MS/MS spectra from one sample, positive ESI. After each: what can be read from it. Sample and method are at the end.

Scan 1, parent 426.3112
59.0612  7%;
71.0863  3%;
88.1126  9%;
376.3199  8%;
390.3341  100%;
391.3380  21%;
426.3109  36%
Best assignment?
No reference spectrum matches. Formula: undetermined. Fragments with one fitting formula: 88.1126 C5H14N+, 59.0612 C2H7N2+. RT = 189 s

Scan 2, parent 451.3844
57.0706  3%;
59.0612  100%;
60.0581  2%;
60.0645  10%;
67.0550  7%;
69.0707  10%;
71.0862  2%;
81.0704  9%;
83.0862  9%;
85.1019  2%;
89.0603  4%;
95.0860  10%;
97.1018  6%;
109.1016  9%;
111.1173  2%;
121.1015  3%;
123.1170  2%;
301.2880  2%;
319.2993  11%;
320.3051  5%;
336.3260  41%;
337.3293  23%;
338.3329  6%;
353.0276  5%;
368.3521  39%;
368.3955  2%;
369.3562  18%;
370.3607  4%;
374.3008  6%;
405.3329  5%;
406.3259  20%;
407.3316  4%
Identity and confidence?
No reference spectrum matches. Formula: undetermined. Fragments with one fitting formula: 109.1016 C8H13+, 97.1018 C7H13+, 95.0860 C7H11+, 83.0862 C6H11+, 81.0704 C6H9+, 69.0707 C5H9+, 67.0550 C5H7+, 59.0612 C2H7N2+. RT = 189 s

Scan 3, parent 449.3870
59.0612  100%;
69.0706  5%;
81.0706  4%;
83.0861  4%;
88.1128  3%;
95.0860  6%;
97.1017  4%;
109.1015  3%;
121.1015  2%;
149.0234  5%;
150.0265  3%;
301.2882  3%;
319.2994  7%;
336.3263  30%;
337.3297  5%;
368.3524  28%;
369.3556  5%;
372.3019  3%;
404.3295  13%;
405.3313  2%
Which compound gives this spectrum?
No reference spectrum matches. Formula: undetermined. Neutral losses: C2H7N to 404.3295. Fragments with one fitting formula: 95.0860 C7H11+, 69.0706 C5H9+, 59.0612 C2H7N2+. RT = 190 s

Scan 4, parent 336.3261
55.0550  8% C4H7+;
57.0707  3%;
59.0612  100%;
67.0550  14% C5H7+;
69.0705  24% C5H9+;
80.9485  11%;
81.0705  26% C6H9+;
82.9453  3%;
83.0862  22% C6H11+;
93.0707  4% C7H9+;
95.0861  26% C7H11+;
97.1017  14% C7H13+;
100.0765  4% C5H10NO+;
103.0757  3%;
105.0700  2%;
107.0862  3%;
109.1017  15% C8H13+;
111.0808  3%;
111.1174  5% C8H15+;
114.0919  4%;
121.1016  9% C9H13+;
123.1170  8% C9H15+;
132.0033  2%;
133.1008  3%;
135.1169  4%;
137.1324  3%;
147.1166  3%;
161.1327  3%;
189.1645  3%;
204.0249  8%;
232.7719  2%;
301.2895  10% C22H37+ loss of H2O + NH3;
317.0559  3%;
319.2999  24% C22H39O+ loss of NH3;
320.3015  4%;
336.3260  35% C22H42NO+ precursor
Best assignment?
Ion formula C22H42NO+; adduct and structure open. A better scan would help confirm this. RT = 190 s

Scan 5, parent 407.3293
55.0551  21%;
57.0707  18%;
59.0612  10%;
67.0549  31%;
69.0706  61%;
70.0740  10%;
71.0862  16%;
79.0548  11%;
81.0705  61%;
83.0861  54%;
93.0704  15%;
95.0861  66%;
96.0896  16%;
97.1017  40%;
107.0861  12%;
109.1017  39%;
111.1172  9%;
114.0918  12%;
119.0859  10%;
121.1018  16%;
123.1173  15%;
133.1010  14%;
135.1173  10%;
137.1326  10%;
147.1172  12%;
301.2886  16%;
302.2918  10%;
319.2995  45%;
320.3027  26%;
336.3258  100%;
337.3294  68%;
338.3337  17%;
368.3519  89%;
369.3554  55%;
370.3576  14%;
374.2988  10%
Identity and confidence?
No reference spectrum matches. Formula: undetermined. Fragments with one fitting formula: 147.1172 C11H15+, 137.1326 C10H17+, 135.1173 C10H15+, 133.1010 C10H13+, 123.1173 C9H15+, 121.1018 C9H13+, 119.0859 C9H11+, 111.1172 C8H15+, 109.1017 C8H13+, 107.0861 C8H11+, 97.1017 C7H13+, 95.0861 C7H11+, 93.0704 C7H9+, 83.0861 C6H11+, 81.0705 C6H9+, 79.0548 C6H7+, 71.0862 C5H11+, 69.0706 C5H9+, 67.0549 C5H7+, 59.0612 C2H7N2+, 57.0707 C4H9+, 55.0551 C4H7+. RT = 191 s

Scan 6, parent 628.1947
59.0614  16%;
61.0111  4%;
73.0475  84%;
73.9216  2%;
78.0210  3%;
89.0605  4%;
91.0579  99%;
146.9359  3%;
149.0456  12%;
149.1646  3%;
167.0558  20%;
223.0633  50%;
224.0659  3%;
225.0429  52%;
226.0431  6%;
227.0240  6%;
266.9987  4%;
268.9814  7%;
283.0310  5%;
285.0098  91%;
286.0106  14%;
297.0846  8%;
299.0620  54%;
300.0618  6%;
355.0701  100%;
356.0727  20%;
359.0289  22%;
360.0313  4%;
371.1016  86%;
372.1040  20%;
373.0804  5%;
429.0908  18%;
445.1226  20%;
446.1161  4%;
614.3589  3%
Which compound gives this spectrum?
Likely siloxane background ion. RT = 193 s

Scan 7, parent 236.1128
56.0504  2%;
57.0343  14% C3H5O+;
57.0705  2%;
86.0970  3%;
90.9773  3%;
104.0712  13%;
113.0600  15% C6H9O2+;
117.0547  3%;
125.0708  3%;
159.0653  100% C7H11O4+ loss of C2H7NO2;
194.0969  21%;
194.1539  7%;
219.0478  5%
What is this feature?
Likely triacetin, CC(=O)OCC(COC(C)=O)OC(C)=O or a close isomer (C9H14O6, [M+NH4]+). RT = 194 s.
Ranked candidates for C9H14O6 [M+NH4]+: triacetin, CC(=O)OCC(COC(C)=O)OC(C)=O: 41%; 1,1-diacetyloxypropan-2-yl acetate, CC(=O)OC(C)C(OC(C)=O)OC(C)=O: 4%; none of these: 55%

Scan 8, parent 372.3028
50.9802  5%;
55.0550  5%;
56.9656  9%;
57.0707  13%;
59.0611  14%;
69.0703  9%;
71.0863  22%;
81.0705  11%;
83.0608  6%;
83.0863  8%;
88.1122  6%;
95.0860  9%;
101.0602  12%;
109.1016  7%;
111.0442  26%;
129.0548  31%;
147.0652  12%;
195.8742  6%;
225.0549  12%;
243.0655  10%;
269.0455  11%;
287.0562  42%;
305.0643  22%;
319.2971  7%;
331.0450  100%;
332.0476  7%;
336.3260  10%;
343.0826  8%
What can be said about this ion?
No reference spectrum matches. Formula: undetermined. Fragments with one fitting formula: 109.1016 C8H13+, 95.0860 C7H11+, 88.1122 C5H14N+, 83.0863 C6H11+, 83.0608 C4H7N2+, 81.0705 C6H9+, 71.0863 C5H11+, 69.0703 C5H9+, 59.0611 C2H7N2+, 57.0707 C4H9+, 55.0550 C4H7+. RT = 194 s

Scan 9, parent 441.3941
55.0550  2%;
57.0707  21% C4H9+;
59.0612  100%;
71.0862  35% C5H11+;
72.0456  2%;
74.0970  6%;
80.9486  3%;
85.1019  16% C6H13+;
87.0448  3%;
88.1129  11%;
101.0602  27% C5H9O2+;
111.0445  20% C6H7O2+;
119.0861  3%;
129.0548  27% C6H9O3+;
133.0646  3%;
147.0652  17% C6H11O4+;
147.8332  3%
Annotation?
Likely formula C27H52O4 ([M+H]+, ion C27H53O4+). Class: Fatty Acyls. RT = 198 s.
Ranked candidates for C27H52O4 [M+H]+: CCCCCCCCCCCCCOC(=O)CCCCC(=O)OCCCCCCCC (in silico): 14%; none of these: 86%

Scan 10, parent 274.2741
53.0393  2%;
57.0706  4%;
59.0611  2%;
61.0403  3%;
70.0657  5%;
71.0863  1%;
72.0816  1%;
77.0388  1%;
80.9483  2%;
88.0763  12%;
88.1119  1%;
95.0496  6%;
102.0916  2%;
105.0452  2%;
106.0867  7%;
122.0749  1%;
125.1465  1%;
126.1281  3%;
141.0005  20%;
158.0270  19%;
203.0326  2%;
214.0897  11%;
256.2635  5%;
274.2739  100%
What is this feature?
Ion formula C16H36NO2+; adduct and structure open. RT = 198 s

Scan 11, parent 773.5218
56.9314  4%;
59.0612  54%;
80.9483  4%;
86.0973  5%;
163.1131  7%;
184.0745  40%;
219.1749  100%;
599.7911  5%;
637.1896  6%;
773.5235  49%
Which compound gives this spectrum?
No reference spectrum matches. Formula: undetermined. Fragments with one fitting formula: 163.1131 C11H15O+, 59.0612 C2H7N2+. RT = 199 s

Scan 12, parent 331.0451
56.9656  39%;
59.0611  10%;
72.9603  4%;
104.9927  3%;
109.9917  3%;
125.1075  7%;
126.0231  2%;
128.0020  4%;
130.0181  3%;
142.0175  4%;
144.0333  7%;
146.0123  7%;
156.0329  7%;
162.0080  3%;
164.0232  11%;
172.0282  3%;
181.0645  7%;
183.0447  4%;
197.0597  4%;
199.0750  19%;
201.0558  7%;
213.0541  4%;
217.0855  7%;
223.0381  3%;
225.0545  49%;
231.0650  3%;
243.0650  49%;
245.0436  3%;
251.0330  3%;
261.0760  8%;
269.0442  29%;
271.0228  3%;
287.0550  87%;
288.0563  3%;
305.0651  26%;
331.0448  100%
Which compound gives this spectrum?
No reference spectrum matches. Formula: undetermined. Fragments with one fitting formula: 125.1075 C7H13N2+, 59.0611 C2H7N2+. RT = 200 s

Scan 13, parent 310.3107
55.0551  13% C4H7+;
57.0707  25% C4H9+;
59.0500  17% C3H7O+;
67.0551  12% C5H7+;
69.0707  52% C5H9+;
71.0863  22% C5H11+;
81.0706  24% C6H9+;
83.0862  45% C6H11+;
85.1017  11% C6H13+;
86.0606  9% C4H8NO+;
93.0705  12% C7H9+;
95.0861  23% C7H11+;
97.0653  13% C6H9O+;
97.1018  37% C7H13+;
100.0763  14% C5H10NO+;
103.0758  45%;
107.0860  12% C8H11+;
109.1017  19% C8H13+;
111.0809  11% C7H11O+;
111.1172  17% C8H15+;
114.0919  15% C6H12NO+;
121.1015  18% C9H13+;
123.1173  8% C9H15+;
125.0962  7% C8H13O+;
128.1073  9% C7H14NO+;
135.1169  18% C10H15+;
139.1120  7% C9H15O+;
142.1223  6% C8H16NO+;
149.1326  10% C11H17+;
163.1482  6% C12H19+;
209.1172  25%;
237.1121  19%;
255.1226  6%;
275.2731  20% C20H35+ loss of H2O + NH3;
293.2836  25% C20H37O+ loss of NH3;
310.3105  100% C20H40NO+ precursor
Identity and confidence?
Ion formula C20H40NO+; adduct and structure open. Class: Fatty Acyls. RT = 201 s

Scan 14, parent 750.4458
59.0611  4% C2H7N2+;
152.0067  40% C3H3N3NaO3+;
163.1119  3% C11H15O+;
184.0739  1%;
185.0942  11% C11H14NaO+;
203.1428  10%;
219.1744  69% C15H23O+;
220.1778  8%;
241.1553  8% C12H21N2O3+;
314.1115  30% C14H17N3NaO4+;
370.1738  10% C18H25N3NaO4+;
532.2776  15% C29H39N3NaO5+;
750.4451  100% C44H61N3NaO6+ precursor
Best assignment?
[M+Na]+ of C44H61N3O6; best candidate, uncertain: CC(C)(C)c1cc(Cn2c(=O)n(Cc3cc(C(C)(C)C)c(O)c(C(C)(C)C)c3)c(=O)n(Cc3cc(C(C)(C)C)c(O)c(C(C)(C)C)c3)c2=O)ccc1O. RT = 201 s.
Ranked candidates for C44H61N3O6 [M+Na]+: CC(C)(C)c1cc(Cn2c(=O)n(Cc3cc(C(C)(C)C)c(O)c(C(C)(C)C)c3)c(=O)n(Cc3cc(C(C)(C)C)c(O)c(C(C)(C)C)c3)c2=O)ccc1O: 62%; none of these: 38%

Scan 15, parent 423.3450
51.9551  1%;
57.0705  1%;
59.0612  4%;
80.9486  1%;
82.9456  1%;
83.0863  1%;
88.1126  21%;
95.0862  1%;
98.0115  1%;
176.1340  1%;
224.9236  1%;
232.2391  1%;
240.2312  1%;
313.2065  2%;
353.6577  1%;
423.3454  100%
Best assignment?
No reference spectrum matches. Formula: undetermined. Fragments with one fitting formula: 88.1126 C5H14N+, 59.0612 C2H7N2+. RT = 201 s

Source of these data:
Source: Homo sapiens
Preparation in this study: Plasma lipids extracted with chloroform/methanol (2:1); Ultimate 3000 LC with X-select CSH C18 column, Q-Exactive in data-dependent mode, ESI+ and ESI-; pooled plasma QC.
Material: plasma
Extract: chloroform/methanol (2:1)
Project: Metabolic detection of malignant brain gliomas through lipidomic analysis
